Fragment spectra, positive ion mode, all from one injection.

{"spectrum_id": 1, "prec_mz": 269.0629, "peak_mz": [81.0684, 85.0279, 87.0321, 95.0501, 95.0849, 97.1005, 106.0681, 107.0847, 109.1004, 113.0607, 121.1021, 123.1209, 131.0840, 131.9785, 133.0671, 147.1188, 157.0122, 157.0949, 159.0609, 162.9870, 171.0094, 187.0230, 195.0261, 196.0371, 205.1978, 214.0514, 223.9249, 241.0160, 245.0476, 247.0890, 251.9796, 255.0913, 259.0658, 267.2262, 267.2389, 269.0606], "int": [0.08, 1.00, 0.06, 0.09, 0.06, 0.05, 0.11, 0.15, 0.08, 0.12, 0.07, 0.06, 0.09, 0.06, 0.12, 0.10, 0.06, 0.08, 0.08, 0.06, 0.11, 0.07, 0.45, 0.08, 0.06, 0.08, 0.06, 0.06, 0.10, 0.23, 0.09, 0.06, 0.06, 0.30, 0.29, 0.09], "ann": ["", "C4H5O2+", "", "C6H7O+", "C7H11+", "C7H13+", "", "C8H11+", "", "", "", "", "", "", "", "", "C6H5O5+", "", "", "C4H3O7+", "", "C7H7O6+", "C7H8NaO5+", "", "", "", "", "", "", "", "", "", "", "", "", "C10H14NaO7+ (precursor)"]}
Tentative composition C10H14NaO7+. Confidence 0.61. RT = 6.6 min

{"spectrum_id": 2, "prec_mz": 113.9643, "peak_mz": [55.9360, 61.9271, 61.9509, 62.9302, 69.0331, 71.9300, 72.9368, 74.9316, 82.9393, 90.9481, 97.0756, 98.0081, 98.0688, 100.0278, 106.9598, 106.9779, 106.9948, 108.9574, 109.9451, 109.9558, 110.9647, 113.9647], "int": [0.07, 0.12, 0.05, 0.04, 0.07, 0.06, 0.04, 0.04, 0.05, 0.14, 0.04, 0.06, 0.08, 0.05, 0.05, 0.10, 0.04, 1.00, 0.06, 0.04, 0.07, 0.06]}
Likely inorganic or metal-containing ion. Confidence 0.80. RT = 6.9 min

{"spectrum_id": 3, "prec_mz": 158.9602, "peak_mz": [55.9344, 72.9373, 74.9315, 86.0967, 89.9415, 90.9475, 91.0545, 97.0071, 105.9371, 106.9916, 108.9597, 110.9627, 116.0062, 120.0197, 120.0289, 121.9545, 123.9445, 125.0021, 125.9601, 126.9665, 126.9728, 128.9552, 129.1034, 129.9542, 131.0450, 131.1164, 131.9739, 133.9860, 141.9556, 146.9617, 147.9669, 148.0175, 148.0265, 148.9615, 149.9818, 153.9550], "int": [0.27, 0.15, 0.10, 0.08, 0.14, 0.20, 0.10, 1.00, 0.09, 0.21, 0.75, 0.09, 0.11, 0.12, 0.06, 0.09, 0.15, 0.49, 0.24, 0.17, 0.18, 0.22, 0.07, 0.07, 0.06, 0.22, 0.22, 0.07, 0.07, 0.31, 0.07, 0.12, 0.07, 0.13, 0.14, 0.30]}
Likely inorganic or metal-containing ion. Confidence 0.80. RT = 6.7 min

{"spectrum_id": 4, "prec_mz": 267.2302, "peak_mz": [55.0546, 69.0697, 81.0693, 85.0285, 85.0645, 85.9566, 90.0088, 96.0517, 97.1037, 98.0623, 99.0445, 101.0968, 105.0337, 113.0579, 113.0617, 118.0404, 121.0998, 124.0792, 125.0593, 125.1388, 127.0754, 138.0746, 142.0755, 145.9848, 146.0869, 154.0132, 161.0271, 171.9965, 183.9106, 191.1784, 205.1256, 207.2145, 223.9687, 230.9934, 265.1393, 267.2341], "int": [0.11, 0.05, 0.05, 1.00, 0.07, 0.06, 0.04, 0.04, 0.05, 0.06, 0.05, 0.05, 0.05, 0.08, 0.10, 0.04, 0.08, 0.04, 0.04, 0.04, 0.07, 0.08, 0.07, 0.16, 0.04, 0.16, 0.04, 0.04, 0.05, 0.06, 0.04, 0.07, 0.06, 0.04, 0.09, 0.26], "ann": ["C4H7+", "C5H9+", "C6H9+", "C4H5O2+", "C5H9O+", "", "", "", "", "", "C5H7O2+", "C6H13O+", "", "", "", "", "", "", "C7H9O2+", "", "C7H11O2+", "", "", "", "", "", "", "", "", "C14H23+", "", "", "", "", "", "C17H31O2+ (precursor)"]}
Ion formula C17H31O2+; adduct and structure open. This scan alone may not settle the call. Confidence 0.92. RT = 6.7 min.
Ranked candidates for C17H30O2 [M+H]+: Hydroprene, CCOC(=O)C=C(C)C=CCC(C)CCCC(C)C (0.08); tridecyl but-3-ynoate, C#CCC(=O)OCCCCCCCCCCCCC (0.03); 3-tridecyl-3H-furan-2-one, CCCCCCCCCCCCCC1C=COC1=O (0.03); not listed (0.86)

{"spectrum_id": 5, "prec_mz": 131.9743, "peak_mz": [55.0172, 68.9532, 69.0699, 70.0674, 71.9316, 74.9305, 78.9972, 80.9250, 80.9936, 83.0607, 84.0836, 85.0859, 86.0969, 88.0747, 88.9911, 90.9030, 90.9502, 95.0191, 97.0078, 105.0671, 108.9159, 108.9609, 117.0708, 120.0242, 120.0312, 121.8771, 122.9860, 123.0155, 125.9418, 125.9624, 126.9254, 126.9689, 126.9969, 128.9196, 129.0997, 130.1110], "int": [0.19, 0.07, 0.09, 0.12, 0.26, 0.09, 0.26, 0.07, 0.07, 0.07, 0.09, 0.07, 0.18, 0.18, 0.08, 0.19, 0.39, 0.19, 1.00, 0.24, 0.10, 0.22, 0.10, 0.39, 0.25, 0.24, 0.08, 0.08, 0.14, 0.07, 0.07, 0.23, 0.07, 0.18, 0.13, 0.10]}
No confident formula. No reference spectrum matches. RT = 6.8 min

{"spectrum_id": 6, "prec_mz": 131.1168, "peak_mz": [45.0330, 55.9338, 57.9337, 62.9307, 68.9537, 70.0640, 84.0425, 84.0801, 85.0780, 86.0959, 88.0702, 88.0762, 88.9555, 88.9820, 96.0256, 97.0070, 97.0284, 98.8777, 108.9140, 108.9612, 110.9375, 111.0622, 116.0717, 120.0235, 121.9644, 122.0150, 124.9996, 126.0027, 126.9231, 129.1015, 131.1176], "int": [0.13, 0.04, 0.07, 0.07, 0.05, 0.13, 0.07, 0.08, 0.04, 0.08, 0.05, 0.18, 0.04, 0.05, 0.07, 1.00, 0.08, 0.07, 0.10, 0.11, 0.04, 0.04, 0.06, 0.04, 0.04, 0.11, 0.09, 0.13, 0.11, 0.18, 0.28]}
Ion formula C6H15N2O+; adduct and structure open. This scan alone may not settle the call. Some main peaks are unassigned, so the spectrum may be mixed. RT = 7.1 min

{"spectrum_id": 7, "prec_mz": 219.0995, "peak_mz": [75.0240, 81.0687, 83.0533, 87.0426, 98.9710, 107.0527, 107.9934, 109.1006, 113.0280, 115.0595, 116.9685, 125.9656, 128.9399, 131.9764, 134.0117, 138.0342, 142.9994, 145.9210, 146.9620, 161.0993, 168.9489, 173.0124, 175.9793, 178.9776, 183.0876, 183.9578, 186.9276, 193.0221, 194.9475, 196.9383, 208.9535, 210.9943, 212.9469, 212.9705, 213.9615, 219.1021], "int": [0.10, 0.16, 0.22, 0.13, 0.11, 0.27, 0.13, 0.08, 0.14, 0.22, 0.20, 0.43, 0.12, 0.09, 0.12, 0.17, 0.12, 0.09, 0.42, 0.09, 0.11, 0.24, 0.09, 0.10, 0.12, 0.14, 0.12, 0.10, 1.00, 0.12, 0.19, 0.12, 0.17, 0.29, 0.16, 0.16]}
Ion formula C11H16NaO3+; adduct and structure open. This ion alone may not settle the call. Some main peaks are unassigned, so the spectrum may be mixed. RT = 6.2 min

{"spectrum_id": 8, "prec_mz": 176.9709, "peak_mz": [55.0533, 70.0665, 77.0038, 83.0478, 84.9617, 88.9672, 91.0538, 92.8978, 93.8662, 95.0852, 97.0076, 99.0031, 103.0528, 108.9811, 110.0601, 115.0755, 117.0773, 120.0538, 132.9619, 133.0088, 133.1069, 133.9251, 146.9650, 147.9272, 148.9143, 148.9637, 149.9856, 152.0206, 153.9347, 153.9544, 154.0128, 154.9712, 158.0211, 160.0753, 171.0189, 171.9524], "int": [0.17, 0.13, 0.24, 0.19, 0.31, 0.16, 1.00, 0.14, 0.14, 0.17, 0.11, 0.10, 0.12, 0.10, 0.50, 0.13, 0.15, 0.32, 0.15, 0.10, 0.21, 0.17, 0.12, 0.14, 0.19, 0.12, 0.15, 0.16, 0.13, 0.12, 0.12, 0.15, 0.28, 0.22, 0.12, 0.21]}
No confident formula. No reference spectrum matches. RT = 6.8 min

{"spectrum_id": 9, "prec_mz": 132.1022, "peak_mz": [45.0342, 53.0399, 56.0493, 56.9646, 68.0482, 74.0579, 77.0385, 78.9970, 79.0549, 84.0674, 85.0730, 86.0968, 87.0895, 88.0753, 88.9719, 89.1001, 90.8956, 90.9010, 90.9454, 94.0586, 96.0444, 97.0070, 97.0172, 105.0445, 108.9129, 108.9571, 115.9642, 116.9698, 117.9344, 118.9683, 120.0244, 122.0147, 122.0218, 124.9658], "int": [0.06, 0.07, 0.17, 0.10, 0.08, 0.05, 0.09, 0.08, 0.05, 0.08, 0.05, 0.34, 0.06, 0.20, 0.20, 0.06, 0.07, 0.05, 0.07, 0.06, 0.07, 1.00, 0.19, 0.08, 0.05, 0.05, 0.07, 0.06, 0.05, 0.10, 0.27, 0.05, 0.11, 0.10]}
Tentative composition C6H14NO2+. RT = 7.3 min

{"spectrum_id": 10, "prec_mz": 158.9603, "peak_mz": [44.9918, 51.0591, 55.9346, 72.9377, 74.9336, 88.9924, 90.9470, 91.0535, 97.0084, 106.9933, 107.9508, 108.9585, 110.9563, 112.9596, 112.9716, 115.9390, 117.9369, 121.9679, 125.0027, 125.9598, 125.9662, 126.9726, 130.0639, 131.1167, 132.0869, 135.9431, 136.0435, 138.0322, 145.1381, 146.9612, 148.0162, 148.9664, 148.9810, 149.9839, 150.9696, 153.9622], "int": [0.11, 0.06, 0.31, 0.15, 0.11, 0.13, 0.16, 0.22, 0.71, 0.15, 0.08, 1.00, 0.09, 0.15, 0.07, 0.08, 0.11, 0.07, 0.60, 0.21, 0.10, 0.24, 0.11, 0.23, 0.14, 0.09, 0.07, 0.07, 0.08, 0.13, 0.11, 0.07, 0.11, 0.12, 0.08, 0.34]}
Likely inorganic or metal-containing ion. This scan alone may not settle the call. Confidence 0.78. RT = 7.4 min

{"spectrum_id": 11, "prec_mz": 237.1467, "peak_mz": [79.0536, 85.0292, 91.0536, 93.0690, 95.0167, 95.0468, 96.0179, 97.0647, 97.9927, 106.0786, 107.0469, 109.0653, 114.0334, 115.0524, 117.0700, 118.0753, 119.0479, 119.0871, 121.0653, 131.0823, 135.0803, 137.0591, 139.0792, 151.0792, 159.1159, 163.0743, 164.0868, 173.0987, 173.1316, 181.0857, 189.1328, 191.1385, 203.9350, 213.1019, 219.1427, 237.1470], "int": [0.23, 0.16, 0.51, 0.18, 0.10, 0.10, 0.16, 0.09, 0.09, 0.15, 0.10, 0.41, 0.09, 0.11, 0.31, 0.19, 0.10, 0.12, 0.15, 0.11, 0.25, 0.26, 0.12, 0.13, 0.54, 0.19, 0.11, 0.10, 0.15, 0.28, 0.09, 0.12, 0.10, 0.16, 0.23, 1.00], "ann": ["C6H7+", "C4H5O2+", "C7H7+", "C7H9+", "", "", "", "C6H9O+", "", "C8H10+•", "", "C7H9O+", "", "", "C9H9+", "", "", "", "C8H9O+", "", "C9H11O+", "C8H9O2+", "", "", "C12H15+", "C10H11O2+", "", "", "C13H17+", "C10H13O3+", "", "", "", "", "", "C14H21O3+ (precursor)"]}
Tentative composition C14H21O3+. This scan alone may not settle the call. Confidence 0.85. RT = 7.3 min

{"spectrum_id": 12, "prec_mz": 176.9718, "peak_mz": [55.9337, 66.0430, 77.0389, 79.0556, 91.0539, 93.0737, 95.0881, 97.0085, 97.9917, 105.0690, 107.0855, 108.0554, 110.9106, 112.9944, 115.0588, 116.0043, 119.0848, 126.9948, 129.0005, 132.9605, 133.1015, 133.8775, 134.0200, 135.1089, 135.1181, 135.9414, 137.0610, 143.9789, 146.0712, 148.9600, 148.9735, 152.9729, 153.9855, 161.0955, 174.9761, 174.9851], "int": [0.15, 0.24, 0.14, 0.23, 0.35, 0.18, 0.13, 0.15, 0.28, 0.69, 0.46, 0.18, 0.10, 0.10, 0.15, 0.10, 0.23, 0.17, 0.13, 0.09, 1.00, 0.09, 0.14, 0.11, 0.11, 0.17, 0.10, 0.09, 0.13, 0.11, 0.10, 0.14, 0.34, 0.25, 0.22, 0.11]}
No confident formula. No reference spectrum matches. RT = 6.3 min

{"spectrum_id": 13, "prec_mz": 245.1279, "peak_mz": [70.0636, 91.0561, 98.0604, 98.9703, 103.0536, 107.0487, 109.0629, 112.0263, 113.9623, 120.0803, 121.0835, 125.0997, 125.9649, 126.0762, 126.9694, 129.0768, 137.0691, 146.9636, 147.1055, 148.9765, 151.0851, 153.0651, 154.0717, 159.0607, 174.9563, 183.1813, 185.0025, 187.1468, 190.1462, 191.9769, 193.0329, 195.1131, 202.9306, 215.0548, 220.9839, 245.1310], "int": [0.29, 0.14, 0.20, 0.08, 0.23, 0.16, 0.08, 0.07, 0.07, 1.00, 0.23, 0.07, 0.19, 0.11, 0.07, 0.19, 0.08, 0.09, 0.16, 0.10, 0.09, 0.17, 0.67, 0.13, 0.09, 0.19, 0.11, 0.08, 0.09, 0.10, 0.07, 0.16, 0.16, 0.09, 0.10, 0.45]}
Tentatively cyclo(L-Phe-D-Pro), O=C1NC(Cc2ccccc2)C(=O)N2CCCC12 or a related isomer (C14H16N2O2, [M+H]+). RT = 6.4 min

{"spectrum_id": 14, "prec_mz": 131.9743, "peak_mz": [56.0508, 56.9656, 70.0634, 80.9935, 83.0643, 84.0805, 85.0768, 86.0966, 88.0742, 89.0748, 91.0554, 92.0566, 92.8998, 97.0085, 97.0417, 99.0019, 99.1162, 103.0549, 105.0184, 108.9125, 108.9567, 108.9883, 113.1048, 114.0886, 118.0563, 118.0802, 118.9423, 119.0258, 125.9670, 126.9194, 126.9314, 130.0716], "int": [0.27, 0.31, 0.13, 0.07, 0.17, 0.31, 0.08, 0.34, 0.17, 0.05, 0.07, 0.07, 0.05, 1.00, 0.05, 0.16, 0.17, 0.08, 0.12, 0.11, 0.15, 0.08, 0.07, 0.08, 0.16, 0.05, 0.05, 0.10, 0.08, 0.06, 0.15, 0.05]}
No confident formula. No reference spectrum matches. RT = 7.6 min

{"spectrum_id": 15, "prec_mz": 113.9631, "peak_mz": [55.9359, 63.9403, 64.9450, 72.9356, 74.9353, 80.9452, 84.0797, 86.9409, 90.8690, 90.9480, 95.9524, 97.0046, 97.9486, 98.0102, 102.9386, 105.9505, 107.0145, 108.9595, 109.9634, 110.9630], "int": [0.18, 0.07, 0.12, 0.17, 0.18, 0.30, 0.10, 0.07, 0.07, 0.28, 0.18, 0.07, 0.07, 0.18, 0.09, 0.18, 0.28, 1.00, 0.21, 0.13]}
Likely inorganic or metal-containing ion. Confidence 0.65. RT = 7.2 min

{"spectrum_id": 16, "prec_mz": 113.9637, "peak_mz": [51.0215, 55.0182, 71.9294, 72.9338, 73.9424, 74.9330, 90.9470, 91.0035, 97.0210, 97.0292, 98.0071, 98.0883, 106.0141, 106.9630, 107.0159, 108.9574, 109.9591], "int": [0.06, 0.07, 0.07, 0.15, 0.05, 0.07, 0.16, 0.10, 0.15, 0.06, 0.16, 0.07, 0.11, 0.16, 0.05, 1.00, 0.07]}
Likely inorganic or metal-containing ion. Confidence 0.80. RT = 6.4 min

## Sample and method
Organism: Dictyotales
Instrument: UHPLC-ESI-MS qTof
Preparation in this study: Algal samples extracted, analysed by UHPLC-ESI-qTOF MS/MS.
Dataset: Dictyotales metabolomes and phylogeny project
